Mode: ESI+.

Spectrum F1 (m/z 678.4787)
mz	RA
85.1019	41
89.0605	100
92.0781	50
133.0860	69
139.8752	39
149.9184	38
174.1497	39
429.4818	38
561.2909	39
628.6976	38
Fragment formulas: 174.1497 C9H20NO2+, 133.0860 C6H13O3+, 89.0605 C4H9O2+, 85.1019 C6H13+. Best ion formula, uncertain: C35H68NO11+. (p = 0.81). Elutes at 8.3 min. Collision energy 30.

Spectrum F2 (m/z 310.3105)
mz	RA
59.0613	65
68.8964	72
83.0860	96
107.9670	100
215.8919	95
Best ion formula, uncertain: C20H40NO+. Some main peaks are unassigned, so the spectrum may be mixed. Elutes at 8.3 min. Collision energy 30.

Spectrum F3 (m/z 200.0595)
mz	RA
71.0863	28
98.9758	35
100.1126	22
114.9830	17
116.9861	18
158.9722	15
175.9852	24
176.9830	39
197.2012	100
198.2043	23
By mass alone: 71.0863 C5H11+. No confident formula. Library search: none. The spectrum may be mixed. Elutes at 8.3 min. Collision energy 30.

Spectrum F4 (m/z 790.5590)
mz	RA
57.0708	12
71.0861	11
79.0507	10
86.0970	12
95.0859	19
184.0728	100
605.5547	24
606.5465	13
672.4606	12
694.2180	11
Fragment formulas: 606.5465 C38H72NO4+, 605.5547 C39H73O4+, 95.0859 C7H11+, 86.0970 C5H12N+. Best ion formula, uncertain: C42H81NO10P+. (p = 0.89). Elutes at 8.3 min. Collision energy 30.

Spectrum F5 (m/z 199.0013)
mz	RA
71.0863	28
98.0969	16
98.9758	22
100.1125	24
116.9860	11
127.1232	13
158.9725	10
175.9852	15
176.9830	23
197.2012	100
No confident formula. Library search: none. The spectrum may be mixed. Elutes at 8.4 min. Collision energy 30.

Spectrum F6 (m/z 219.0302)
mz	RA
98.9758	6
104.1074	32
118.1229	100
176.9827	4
No confident formula. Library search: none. The spectrum may be mixed. Elutes at 8.4 min. Collision energy 30.

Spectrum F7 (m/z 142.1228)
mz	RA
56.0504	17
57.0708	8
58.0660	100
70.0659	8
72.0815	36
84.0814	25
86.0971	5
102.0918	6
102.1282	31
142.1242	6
Fragments: 84.0814 C5H10N+, 72.0815 C4H10N+, 58.0660 C3H8N+. Likely formula C8H15NO ([M+H]+, ion C8H16NO+). (p = 0.80) The spectrum may be mixed. Elutes at 8.4 min. Collision energy 30.

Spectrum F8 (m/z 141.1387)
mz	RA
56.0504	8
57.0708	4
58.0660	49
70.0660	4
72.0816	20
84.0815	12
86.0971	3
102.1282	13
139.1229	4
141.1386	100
Likely formula C8H16N2 ([M+H]+, ion C8H17N2+). (p = 0.72). Elutes at 8.4 min. Collision energy 30.

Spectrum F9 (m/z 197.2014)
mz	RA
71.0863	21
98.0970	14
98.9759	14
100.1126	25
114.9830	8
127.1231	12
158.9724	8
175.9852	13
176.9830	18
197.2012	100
Best ion formula, uncertain: C12H25N2+. This spectrum alone may not be enough to confirm it. Elutes at 8.4 min. Collision energy 30.

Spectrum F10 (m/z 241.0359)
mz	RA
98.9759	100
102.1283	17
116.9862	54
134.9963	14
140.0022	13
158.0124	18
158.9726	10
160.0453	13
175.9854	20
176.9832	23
No confident formula. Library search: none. The spectrum may be mixed. Elutes at 8.4 min. Collision energy 30.

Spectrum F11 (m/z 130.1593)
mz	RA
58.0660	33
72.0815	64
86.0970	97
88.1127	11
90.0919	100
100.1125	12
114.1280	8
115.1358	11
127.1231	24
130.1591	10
Precursor loses C3H6 to 88.1127. Fragment formulas: 114.1280 C7H16N+, 100.1125 C6H14N+, 88.1127 C5H14N+, 86.0970 C5H12N+, 72.0815 C4H10N+, 58.0660 C3H8N+. Composition C8H20N+; not identified further. (p = 0.95). Elutes at 8.4 min. Collision energy 30.
Chance of each structure for C8H20N [M]+: diethyl-methyl-propylazanium, CCC[N+](C)(CC)CC (6%); Tetraethylammonium, CC[N+](CC)(CC)CC (4%); not listed (90%)

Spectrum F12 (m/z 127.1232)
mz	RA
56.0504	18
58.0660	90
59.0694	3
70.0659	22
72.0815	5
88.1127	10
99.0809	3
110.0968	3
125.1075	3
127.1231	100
Likely formula C7H14N2 ([M+H]+, ion C7H15N2+). (p = 0.71). Elutes at 8.4 min. Collision energy 30.

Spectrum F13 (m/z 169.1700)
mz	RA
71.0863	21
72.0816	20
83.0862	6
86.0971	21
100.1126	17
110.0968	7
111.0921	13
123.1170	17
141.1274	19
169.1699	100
Precursor loses C3H9N to 110.0968. Assigned ions: 86.0971 C5H12N+, 72.0816 C4H10N+, 71.0863 C5H11+. Best ion formula, uncertain: C10H21N2+. (p = 0.56). Elutes at 8.4 min. Collision energy 30.

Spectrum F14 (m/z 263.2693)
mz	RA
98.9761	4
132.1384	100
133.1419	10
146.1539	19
Likely formula C7H17NO ([2M+H]+, ion C14H35N2O2+). Likely class: Organonitrogen compounds. This ion alone may not settle the call. (p = 0.73). Elutes at 8.4 min. Collision energy 30.

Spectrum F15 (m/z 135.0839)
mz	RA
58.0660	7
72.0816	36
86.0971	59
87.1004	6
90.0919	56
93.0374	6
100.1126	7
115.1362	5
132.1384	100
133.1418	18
No confident formula. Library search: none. Elutes at 8.4 min. Collision energy 30.

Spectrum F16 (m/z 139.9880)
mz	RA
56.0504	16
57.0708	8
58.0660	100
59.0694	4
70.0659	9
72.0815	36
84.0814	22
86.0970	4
No confident formula. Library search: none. Elutes at 8.4 min. Collision energy 30.

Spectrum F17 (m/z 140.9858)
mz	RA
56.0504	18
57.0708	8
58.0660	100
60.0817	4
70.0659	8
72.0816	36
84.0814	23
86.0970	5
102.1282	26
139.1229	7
No confident formula. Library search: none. The spectrum may be mixed. Elutes at 8.4 min. Collision energy 30.

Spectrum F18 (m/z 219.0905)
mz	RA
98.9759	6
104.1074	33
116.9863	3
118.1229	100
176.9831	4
By mass alone: 118.1229 C6H16NO+, 104.1074 C5H14NO+. Often a marker: 104.1074 (choline); isomers are possible. No confident formula. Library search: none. The spectrum may be mixed. Elutes at 8.4 min. Collision energy 30.

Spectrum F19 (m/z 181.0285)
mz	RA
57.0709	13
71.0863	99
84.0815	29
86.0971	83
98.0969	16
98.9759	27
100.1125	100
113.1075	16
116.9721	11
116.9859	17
No confident formula. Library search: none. The spectrum may be mixed. Elutes at 8.4 min. Collision energy 30.

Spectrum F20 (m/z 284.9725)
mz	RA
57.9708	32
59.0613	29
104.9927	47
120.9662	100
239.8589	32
Likely inorganic or metal-containing ion. (p = 0.65). Elutes at 8.4 min. Collision energy 30.

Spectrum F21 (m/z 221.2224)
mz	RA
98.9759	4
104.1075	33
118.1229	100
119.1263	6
By mass alone: 118.1229 C6H16NO+, 104.1075 C5H14NO+. Often a marker: 104.1075 (choline); isomers are possible. No confident formula. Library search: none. Elutes at 8.4 min. Collision energy 30.

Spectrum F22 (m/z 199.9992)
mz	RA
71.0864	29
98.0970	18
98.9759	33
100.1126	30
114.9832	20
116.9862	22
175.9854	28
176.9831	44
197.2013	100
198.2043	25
No confident formula. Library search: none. The spectrum may be mixed. Elutes at 8.4 min. Collision energy 30.

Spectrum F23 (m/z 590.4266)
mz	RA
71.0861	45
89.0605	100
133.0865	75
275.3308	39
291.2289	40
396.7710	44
[M+NH4]+ of C31H56O9, probably CCCCCCCCCc1ccc(OCCOCCOCCOCCOCCOCCOCCOCCO)cc1. Likely class: Phenol ethers. (p = 0.70). Elutes at 8.4 min. Collision energy 30.
Chance of each structure for C31H56O9 [M+NH4]+: CCCCCCCCCc1ccc(OCCOCCOCCOCCOCCOCCOCCOCCO)cc1 (70%); not listed (30%)

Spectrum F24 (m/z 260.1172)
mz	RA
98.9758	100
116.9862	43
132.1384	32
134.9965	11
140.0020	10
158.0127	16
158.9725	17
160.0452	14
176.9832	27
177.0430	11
By mass alone: 132.1384 C7H18NO+. No confident formula. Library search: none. The spectrum may be mixed. Elutes at 8.4 min. Collision energy 30.

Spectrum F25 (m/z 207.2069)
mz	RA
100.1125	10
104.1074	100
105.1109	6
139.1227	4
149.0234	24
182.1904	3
The ion at 104.1074 would be the monomer if this is a proton-bound dimer. By mass alone: 104.1074 C5H14NO+. Often a marker: 104.1074 (choline); isomers are possible. No confident formula. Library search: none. Elutes at 8.5 min. Collision energy 30.

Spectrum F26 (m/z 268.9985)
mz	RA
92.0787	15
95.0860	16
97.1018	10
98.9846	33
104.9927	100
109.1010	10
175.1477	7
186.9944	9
Likely salt cluster ion: C6H9O6Na4+. (p = 0.97). Elutes at 8.5 min. Collision energy 30.

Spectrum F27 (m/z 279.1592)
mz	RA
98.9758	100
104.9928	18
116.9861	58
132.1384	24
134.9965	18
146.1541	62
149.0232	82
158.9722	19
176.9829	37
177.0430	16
Composition C16H23O4+; not identified further. Some main peaks are unassigned, so the spectrum may be mixed. Elutes at 8.5 min. Collision energy 30.

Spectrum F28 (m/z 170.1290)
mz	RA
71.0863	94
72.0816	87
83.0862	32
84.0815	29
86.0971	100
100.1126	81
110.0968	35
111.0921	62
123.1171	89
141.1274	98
Peaks explained: 100.1126 C6H14N+, 86.0971 C5H12N+, 72.0816 C4H10N+, 71.0863 C5H11+. Best ion formula, uncertain: C8H16N3O+. (p = 0.59) The spectrum may be mixed. Elutes at 8.5 min. Collision energy 30.

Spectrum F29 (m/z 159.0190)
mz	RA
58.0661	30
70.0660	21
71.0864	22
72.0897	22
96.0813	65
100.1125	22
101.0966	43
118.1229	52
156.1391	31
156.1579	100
No confident formula. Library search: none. The spectrum may be mixed. Elutes at 8.5 min. Collision energy 30.

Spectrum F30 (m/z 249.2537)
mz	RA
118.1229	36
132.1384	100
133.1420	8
By mass alone: 132.1384 C7H18NO+, 118.1229 C6H16NO+. No confident formula. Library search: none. Elutes at 8.5 min. Collision energy 30.

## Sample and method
Organism or sample type: Homo sapiens
Instrument: Thermo Q Exactive Orbitrap
Material: cultured cells
Genotype: IFITM3 overexpression
Strain: K562
Run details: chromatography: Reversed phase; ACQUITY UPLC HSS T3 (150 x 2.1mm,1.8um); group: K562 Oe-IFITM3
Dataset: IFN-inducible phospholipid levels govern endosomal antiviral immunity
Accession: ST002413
